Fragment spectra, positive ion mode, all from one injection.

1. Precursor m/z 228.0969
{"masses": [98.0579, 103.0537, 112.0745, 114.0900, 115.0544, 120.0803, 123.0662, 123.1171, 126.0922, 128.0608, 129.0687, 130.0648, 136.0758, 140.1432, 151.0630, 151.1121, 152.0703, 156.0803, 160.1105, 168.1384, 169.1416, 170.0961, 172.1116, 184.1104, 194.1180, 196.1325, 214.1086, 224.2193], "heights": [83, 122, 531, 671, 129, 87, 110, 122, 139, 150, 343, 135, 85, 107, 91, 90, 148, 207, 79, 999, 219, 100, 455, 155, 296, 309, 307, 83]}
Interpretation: Low-mass fragments fit 126.0922 C7H12NO+. Formula: undetermined. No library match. It comes off at 402 s.

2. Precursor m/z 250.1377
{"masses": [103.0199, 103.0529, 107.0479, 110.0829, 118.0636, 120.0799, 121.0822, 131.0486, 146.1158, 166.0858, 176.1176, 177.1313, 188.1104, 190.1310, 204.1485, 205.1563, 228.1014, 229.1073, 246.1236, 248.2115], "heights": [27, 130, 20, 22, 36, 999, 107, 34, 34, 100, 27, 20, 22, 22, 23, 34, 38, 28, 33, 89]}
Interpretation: Ranked ion formulas (unconfirmed): C9H20N3O5+ (63% of fragment height). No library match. It comes off at 402 s.

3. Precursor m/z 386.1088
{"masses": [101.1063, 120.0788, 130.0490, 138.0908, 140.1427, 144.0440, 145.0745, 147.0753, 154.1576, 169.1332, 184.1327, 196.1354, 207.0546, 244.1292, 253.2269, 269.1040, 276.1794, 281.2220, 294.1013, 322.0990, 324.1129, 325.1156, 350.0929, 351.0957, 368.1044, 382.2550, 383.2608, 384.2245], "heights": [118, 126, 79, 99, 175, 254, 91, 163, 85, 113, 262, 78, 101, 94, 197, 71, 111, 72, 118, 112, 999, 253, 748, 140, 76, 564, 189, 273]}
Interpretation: Best ion formula, uncertain: C22H16N3O4+. It comes off at 403 s.

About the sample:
Species: Photorhabdus or Xenorhabdus
MS platform: impact
Preparation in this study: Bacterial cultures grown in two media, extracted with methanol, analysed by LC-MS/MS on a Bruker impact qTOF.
Material: bacterial culture extract
Extract: methanol
Method: Bruker impact qTOF LC-MS/MS
Title: PhotoXeno Thai screen
